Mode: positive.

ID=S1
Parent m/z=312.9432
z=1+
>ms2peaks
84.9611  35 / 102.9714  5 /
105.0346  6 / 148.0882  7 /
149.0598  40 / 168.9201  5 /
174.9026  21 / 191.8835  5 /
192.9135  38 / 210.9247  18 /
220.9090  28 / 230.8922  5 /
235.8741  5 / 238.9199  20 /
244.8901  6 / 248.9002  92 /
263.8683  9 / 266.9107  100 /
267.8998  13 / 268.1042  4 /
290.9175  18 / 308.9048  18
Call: Likely inorganic or metal-containing ion. (p = 0.80). RT = 484 s

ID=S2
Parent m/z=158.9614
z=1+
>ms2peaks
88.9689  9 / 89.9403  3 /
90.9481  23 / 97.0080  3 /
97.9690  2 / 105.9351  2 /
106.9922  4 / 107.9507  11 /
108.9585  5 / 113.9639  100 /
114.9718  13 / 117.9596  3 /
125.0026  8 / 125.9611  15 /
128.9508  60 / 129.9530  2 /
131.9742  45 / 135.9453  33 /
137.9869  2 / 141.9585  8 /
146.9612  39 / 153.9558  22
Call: Likely inorganic or metal-containing ion. (p = 0.80). RT = 486 s

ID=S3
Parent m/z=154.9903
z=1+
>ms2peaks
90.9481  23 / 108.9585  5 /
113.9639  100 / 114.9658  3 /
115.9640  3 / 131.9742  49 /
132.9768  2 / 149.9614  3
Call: Likely inorganic or metal-containing ion. (p = 0.80). RT = 485 s

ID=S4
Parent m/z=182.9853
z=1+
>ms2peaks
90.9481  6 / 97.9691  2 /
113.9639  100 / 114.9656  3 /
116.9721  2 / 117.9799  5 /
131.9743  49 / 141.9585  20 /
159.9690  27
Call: Likely inorganic or metal-containing ion. (p = 0.80). RT = 486 s

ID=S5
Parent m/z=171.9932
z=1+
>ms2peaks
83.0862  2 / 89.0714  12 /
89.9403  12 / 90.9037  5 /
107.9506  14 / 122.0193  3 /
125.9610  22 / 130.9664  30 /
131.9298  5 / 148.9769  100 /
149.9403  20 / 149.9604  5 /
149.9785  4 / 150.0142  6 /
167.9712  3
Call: Likely inorganic or metal-containing ion. (p = 0.80). RT = 486 s

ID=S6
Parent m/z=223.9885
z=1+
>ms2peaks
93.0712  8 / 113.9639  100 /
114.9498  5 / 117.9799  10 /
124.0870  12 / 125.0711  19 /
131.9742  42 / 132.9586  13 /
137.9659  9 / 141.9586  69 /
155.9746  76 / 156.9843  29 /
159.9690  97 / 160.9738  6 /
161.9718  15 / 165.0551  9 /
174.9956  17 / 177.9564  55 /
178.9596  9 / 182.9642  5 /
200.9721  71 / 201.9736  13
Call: Likely inorganic or metal-containing ion. (p = 0.80). RT = 481 s

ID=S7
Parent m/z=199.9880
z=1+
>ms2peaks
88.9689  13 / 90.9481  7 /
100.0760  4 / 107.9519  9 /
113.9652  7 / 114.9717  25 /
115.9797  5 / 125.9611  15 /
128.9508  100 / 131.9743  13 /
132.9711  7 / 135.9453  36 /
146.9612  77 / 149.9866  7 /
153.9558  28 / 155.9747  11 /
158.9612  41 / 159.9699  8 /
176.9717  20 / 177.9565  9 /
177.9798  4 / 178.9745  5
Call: Likely inorganic or metal-containing ion. (p = 0.80). RT = 481 s

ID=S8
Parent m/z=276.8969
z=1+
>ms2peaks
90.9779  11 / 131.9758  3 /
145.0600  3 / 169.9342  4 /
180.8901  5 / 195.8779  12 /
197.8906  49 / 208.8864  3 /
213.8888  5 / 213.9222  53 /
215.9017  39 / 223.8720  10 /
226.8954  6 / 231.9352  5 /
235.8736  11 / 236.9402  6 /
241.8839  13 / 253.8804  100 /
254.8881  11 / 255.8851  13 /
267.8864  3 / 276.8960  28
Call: Likely inorganic or metal-containing ion. (p = 0.80). RT = 487 s

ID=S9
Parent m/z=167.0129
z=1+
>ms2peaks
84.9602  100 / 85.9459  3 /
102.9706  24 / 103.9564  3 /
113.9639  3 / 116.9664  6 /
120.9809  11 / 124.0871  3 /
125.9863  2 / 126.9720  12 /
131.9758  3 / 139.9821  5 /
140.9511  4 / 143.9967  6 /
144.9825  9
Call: Likely inorganic or metal-containing ion. (p = 0.80). RT = 484 s

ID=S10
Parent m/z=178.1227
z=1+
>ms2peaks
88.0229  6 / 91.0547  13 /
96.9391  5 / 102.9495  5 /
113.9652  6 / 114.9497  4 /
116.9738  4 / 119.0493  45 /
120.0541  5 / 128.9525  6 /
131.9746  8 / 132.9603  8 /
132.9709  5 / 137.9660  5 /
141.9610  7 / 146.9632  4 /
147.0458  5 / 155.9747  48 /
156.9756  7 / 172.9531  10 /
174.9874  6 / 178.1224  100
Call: Tentative composition C11H16NO+. RT = 483 s

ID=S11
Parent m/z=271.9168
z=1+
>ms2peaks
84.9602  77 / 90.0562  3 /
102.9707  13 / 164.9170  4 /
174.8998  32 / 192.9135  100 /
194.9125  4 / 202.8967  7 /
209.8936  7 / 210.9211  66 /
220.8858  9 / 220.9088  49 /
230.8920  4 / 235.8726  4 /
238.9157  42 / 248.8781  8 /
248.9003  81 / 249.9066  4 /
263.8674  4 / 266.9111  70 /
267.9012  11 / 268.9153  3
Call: Likely inorganic or metal-containing ion. (p = 0.80). RT = 484 s

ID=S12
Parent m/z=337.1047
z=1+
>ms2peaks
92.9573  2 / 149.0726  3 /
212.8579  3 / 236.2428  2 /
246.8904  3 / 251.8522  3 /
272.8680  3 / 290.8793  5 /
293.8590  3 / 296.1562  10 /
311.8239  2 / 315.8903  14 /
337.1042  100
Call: Composition C18H18NaO5+; not identified further. Another ion of the same compound would help confirm this. RT = 482 s

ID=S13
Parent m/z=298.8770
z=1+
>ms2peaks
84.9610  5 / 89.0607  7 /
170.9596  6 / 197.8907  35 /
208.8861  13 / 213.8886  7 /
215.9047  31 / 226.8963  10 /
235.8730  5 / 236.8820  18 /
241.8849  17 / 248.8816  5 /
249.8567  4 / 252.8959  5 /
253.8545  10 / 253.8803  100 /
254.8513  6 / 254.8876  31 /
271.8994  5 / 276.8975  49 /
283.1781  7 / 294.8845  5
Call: Likely inorganic or metal-containing ion. (p = 0.80). RT = 481 s

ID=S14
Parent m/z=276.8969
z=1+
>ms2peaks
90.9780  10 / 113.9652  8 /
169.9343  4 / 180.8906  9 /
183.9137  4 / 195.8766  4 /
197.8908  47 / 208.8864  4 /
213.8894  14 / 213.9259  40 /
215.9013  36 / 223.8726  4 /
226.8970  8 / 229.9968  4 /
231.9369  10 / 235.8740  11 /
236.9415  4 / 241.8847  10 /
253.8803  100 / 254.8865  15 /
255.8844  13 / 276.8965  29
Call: Likely inorganic or metal-containing ion. (p = 0.80). RT = 482 s

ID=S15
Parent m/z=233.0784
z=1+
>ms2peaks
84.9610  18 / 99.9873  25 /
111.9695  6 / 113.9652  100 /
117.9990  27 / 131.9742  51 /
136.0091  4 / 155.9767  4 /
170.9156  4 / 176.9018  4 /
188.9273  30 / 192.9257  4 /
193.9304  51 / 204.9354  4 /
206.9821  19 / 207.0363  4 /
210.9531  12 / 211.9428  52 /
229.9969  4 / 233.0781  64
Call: Likely inorganic or metal-containing ion. (p = 0.80). RT = 485 s

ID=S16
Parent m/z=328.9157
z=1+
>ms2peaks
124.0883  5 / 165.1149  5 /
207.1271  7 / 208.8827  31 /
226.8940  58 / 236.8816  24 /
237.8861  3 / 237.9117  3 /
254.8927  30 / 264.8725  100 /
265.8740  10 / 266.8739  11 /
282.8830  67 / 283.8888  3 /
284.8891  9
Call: Likely inorganic or metal-containing ion. (p = 0.80). RT = 483 s

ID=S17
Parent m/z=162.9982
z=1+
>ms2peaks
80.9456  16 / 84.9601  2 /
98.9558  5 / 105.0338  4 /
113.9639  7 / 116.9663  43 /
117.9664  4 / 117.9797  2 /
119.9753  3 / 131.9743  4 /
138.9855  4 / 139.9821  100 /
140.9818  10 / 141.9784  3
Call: Likely inorganic or metal-containing ion. (p = 0.80). RT = 484 s

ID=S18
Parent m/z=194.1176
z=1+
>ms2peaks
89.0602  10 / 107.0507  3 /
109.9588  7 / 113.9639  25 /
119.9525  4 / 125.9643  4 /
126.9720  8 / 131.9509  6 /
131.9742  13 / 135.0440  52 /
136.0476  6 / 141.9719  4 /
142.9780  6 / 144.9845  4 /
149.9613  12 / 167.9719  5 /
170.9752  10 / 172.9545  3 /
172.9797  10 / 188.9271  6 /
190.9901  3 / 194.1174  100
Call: Tentative composition C11H16NO2+. RT = 484 s

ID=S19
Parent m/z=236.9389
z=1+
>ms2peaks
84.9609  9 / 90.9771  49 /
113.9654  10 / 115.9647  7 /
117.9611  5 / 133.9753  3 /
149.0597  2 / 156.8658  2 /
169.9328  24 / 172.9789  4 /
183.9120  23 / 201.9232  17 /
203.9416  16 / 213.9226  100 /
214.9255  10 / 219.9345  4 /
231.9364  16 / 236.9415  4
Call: Likely inorganic or metal-containing ion. (p = 0.80). RT = 483 s

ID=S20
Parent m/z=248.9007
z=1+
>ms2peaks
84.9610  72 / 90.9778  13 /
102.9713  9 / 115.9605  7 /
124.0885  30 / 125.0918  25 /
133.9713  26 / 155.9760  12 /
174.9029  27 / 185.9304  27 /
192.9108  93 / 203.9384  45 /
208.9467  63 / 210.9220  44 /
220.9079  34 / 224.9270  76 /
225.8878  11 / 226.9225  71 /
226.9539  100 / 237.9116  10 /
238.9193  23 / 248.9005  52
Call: Likely inorganic or metal-containing ion. (p = 0.80). RT = 487 s

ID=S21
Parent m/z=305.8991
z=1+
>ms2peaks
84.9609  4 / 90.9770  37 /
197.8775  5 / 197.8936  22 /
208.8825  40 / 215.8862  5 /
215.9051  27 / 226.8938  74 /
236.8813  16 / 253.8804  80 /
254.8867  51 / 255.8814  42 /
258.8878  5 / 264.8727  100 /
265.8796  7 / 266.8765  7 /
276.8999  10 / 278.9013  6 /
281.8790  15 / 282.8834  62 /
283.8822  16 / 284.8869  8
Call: Likely inorganic or metal-containing ion. (p = 0.80). RT = 482 s

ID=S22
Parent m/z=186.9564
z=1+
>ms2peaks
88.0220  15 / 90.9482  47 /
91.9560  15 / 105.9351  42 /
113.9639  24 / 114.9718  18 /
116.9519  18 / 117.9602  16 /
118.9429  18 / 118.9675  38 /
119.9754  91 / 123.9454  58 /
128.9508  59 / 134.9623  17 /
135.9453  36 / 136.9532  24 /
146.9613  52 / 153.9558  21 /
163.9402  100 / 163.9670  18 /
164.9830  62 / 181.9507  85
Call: Likely inorganic or metal-containing ion. (p = 0.80). RT = 486 s

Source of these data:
Source given for the study: environmental samples
Mass spectrometer: Q Exactive
Study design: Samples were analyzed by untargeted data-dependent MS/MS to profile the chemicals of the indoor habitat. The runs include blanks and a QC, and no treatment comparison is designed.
Setting: roommates apartment
Extract: 50% ethanol swab
Material: surface swab
Project: MS Human Habitat Group 4
Keywords: Room, floor, furniture, environment
